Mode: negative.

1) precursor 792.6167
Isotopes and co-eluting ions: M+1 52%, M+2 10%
255.2338/100 "C16H31O2-",
256.2387/1,
283.2648/2,
331.2652/7 "C22H35O2-",
347.2993/1,
359.2990/2,
405.2865/1,
476.3553/3,
494.3650/7,
732.5944/42 "C41H83NO7P- loss of C2H4O2"
Call: Tentatively the lipid PC O-34:0 (C42H86NO7P, [M+HCOO]-). (p = 0.68). RT 12.5 min. Collision energy 25.

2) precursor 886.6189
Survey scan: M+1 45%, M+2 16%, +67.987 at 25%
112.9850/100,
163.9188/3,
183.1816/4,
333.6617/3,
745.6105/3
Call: Composition C46H90NNaO11P-; not identified further. Another ion of the same compound would help confirm this. RT 12.5 min. Collision energy 25.

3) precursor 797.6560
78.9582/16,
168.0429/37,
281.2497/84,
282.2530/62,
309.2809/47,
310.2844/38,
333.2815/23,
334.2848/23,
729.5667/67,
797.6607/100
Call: Tentatively the lipid SM 41:2;O2 (C46H91N2O6P, [M-H]-). The spectrum may be mixed. RT 12.5 min. Collision energy 25.

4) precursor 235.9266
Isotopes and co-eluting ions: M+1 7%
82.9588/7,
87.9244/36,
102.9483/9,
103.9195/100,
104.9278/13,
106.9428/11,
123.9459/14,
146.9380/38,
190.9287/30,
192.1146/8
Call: Likely inorganic or metal-containing ion. (p = 0.80). RT 12.5 min. Collision energy 25.

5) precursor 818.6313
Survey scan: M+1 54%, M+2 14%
253.2180/5 "C16H29O2-",
255.2343/3,
281.2496/100 "C18H33O2-",
282.2542/2,
309.2812/17 "C20H37O2-",
405.2774/1,
466.3323/2,
476.3524/2,
494.3633/6 "C25H53NO6P-",
758.6103/51 "C43H85NO7P- loss of C2H4O2"
Call: Tentatively the lipid PC O-36:1 (C44H88NO7P, [M+HCOO]-). (p = 0.61). RT 12.6 min. Collision energy 25.

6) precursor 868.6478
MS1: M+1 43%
279.2325/7,
281.2492/10 "C18H33O2-",
303.2341/100 "C20H31O2-",
333.2818/21 "C22H37O2-",
335.2976/54 "C22H39O2-",
361.3130/58 "C24H41O2-",
464.3227/7,
522.3923/11,
775.2252/7,
808.6243/80 "C47H87NO7P- loss of C2H4O2"
Call: C49H91NO9P-; most likely C48H90NO7P as [M+HCOO]-. No structure assigned. Class: Glycerophospholipids. (p = 0.88). RT 12.6 min. Collision energy 25.

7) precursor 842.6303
89.0235/25,
101.0239/19 "C4H5O3-",
279.2342/44 "C18H31O2-",
281.2501/48 "C18H33O2-",
307.2655/100 "C20H35O2-",
309.2827/22,
335.2971/63 "C22H39O2-",
634.6082/34,
782.6129/66,
796.6606/32
Call: Tentatively the lipid PC O-38:3 (C46H88NO7P, [M+HCOO]-). (p = 0.56) The spectrum may be mixed. RT 12.6 min. Collision energy 25.

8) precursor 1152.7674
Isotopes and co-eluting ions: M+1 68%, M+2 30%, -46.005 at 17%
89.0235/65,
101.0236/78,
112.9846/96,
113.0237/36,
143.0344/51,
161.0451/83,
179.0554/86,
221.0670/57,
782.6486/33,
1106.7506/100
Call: Composition C59H110NO20-; not identified further. Another ion of the same compound would help confirm this. RT 12.6 min. Collision energy 25.

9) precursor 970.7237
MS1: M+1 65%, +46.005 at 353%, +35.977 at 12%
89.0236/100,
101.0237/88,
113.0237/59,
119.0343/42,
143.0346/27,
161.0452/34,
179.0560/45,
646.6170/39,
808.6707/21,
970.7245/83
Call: Composition C54H100NO13-; not identified further. RT 12.6 min. Collision energy 25.

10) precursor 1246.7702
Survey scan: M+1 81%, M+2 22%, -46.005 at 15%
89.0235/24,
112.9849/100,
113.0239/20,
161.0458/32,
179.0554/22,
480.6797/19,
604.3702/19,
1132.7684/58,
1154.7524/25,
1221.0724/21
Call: Ion formula probably C62H111F3NO20-. Another ion of the same compound would help confirm this. RT 12.6 min. Collision energy 25.

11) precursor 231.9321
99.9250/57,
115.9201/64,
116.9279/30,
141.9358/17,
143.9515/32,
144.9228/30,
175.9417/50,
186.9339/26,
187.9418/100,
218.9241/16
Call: Likely inorganic or metal-containing ion. (p = 0.80). RT 12.6 min. Collision energy 25.

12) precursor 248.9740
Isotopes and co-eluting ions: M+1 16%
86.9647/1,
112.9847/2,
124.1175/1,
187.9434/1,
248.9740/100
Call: Likely inorganic or metal-containing ion. (p = 0.65). RT 12.6 min. Collision energy 25.

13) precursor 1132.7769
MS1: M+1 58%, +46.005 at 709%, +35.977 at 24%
89.0236/96,
101.0236/77,
113.0237/42,
119.0343/36,
143.0345/57 "C6H7O4-",
161.0453/91 "C6H9O5-",
179.0560/100 "C6H11O6-",
221.0671/59 "C8H13O7-",
808.6662/39,
1132.7756/62 "C60H110NO18- (precursor)"
Call: C60H110NO18-; most likely C60H111NO18 as [M-H]-. No structure assigned. (p = 0.87). RT 12.6 min. Collision energy 25.
Structure candidates for C60H111NO18 [M-H]-, most likely first: CCCCCCCCC=CCCCCCCCCCCCCCC(=O)NC(COC1OC(CO)C(OC2OC(CO)C(OC3OC(CO)C(O)C(O)C3O)C(O)C2O)C(O)C1O)C(O)C=CCCCCCCCCCCCCC 13% | iGb3Cer d18:1/24:1, CCCCCCCCC=CCCCCCCCCCCCCCC(=O)NC(COC1OC(CO)C(OC2OC(CO)C(O)C(OC3OC(CO)C(O)C(O)C3O)C2O)C(O)C1O)C(O)C=CCCCCCCCCCCCCC 4% | other 83%

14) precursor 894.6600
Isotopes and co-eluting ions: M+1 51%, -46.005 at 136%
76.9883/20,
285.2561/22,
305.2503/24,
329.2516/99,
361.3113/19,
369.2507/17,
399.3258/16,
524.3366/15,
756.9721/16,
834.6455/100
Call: Composition C51H93NO9P-; not identified further. This scan alone may not settle the call. RT 12.7 min. Collision energy 25.

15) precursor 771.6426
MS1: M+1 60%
78.9582/11,
168.0428/35 "C4H11NO4P-",
203.2383/1,
281.2487/4 "C18H33O2-",
282.2531/2,
301.9483/3,
307.2655/3 "C20H35O2-",
308.2685/3,
309.2826/2,
771.6417/100 "C44H88N2O6P- (precursor)"
Call: C44H88N2O6P-; most likely C44H89N2O6P as [M-H]-. No structure assigned. Class: Sphingolipids. (p = 0.81). RT 12.7 min. Collision energy 25.

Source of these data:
Organism: Homo sapiens
Acquired on: ABI Sciex 6600 TripleTOF
Study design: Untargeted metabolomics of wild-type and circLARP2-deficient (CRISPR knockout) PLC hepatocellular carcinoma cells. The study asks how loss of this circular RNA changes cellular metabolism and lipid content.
Genotype: wild type
Material: Cultured cells
Strain: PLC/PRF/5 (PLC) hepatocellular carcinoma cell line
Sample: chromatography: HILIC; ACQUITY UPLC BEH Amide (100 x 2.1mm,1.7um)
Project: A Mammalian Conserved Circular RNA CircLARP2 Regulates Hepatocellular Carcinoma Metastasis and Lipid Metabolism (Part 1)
